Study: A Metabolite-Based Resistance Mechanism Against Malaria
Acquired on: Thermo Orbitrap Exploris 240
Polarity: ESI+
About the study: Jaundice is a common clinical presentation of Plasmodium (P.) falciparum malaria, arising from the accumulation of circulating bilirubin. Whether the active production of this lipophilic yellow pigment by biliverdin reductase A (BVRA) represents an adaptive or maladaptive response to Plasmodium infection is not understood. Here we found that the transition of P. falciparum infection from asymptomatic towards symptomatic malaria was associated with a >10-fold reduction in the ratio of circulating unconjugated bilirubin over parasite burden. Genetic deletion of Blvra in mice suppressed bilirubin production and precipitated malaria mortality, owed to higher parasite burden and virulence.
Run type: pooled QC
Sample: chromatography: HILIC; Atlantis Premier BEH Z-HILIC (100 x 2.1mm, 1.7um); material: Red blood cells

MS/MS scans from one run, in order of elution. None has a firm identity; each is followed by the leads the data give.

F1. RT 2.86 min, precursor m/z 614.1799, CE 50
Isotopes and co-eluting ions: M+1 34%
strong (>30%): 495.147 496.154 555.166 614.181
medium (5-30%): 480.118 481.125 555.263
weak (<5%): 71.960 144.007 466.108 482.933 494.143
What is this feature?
Unknown.

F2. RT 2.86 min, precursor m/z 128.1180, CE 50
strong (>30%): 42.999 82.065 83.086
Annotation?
Ion C6H14N3+, likely [M+H]+ of C6H13N3; structure open.

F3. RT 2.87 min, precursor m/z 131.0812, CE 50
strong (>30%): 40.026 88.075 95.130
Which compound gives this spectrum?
Ion C5H11N2O2+, likely [M+H]+ of C5H10N2O2; structure open. The spectrum may be mixed.

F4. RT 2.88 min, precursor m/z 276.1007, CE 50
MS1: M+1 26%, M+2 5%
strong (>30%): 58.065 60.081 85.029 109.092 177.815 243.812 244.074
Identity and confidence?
Best ion formula, uncertain: C10H18N3O4S+. A better scan would help confirm this.

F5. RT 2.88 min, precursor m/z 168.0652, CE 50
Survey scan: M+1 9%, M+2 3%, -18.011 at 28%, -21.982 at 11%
strong (>30%): 150.055 [C8H8NO2+ (loss of H2O)]
medium (5-30%): 49.047 57.992 [CNO2+ (loss of C7H10O)] 168.066 [C8H10NO3+ precursor]
What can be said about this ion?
Ion C8H10NO3+, likely [M+H]+ of C8H9NO3; structure open.
Chance of each structure for C8H9NO3 [M+H]+: Pyridoxal, Cc1ncc(CO)c(C=O)c1O 0.14; other 0.86

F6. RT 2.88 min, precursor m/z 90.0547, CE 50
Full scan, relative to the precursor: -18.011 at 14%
strong (>30%): 44.049 [C2H6N+ (loss of CH2O2)]
medium (5-30%): 46.065 [C2H8N+ (loss of CO2)] 51.956 72.081 88.071 90.055 [C3H8NO2+ precursor]
What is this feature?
Tentatively Alanine, CC(N)C(=O)O (C3H7NO2, [M+H]+).
Chance of each structure for C3H7NO2 [M+H]+: Alanine, CC(N)C(=O)O 0.50; Sarcosine, CNCC(=O)O 0.13; other 0.37

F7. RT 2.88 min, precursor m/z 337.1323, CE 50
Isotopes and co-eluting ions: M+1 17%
strong (>30%): 92.008 137.017 [C6H5N2S+] 152.965 168.059 [C7H10N3S+ (loss of C8H11NO3)] 206.164 [C12H20N3+ (loss of C3HNO3S)] 314.783 322.111 337.135 [C15H21N4O3S+ precursor]
Best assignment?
Best ion formula, uncertain: C15H21N4O3S+.
Chance of each structure for C15H20N4O3S [M+H]+: CN(Cc1cn2ccsc2n1)C(=O)NC1CCC(C(=O)O)CC1 (in silico) 0.14; other 0.86

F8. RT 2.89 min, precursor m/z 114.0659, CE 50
strong (>30%): 44.049 [C2H6N+ (loss of C2H2N2O)] 114.066 [C4H8N3O+ precursor]
medium (5-30%): 68.050 71.979 86.072 [C3H8N3+ (loss of CO)]
Identity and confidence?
Likely Creatinine, CN1CC(=O)NC1=N (C4H7N3O, [M+H]+).
Chance of each structure for C4H7N3O [M+H]+: Creatinine, CN1CC(=O)NC1=N 0.85; other 0.15
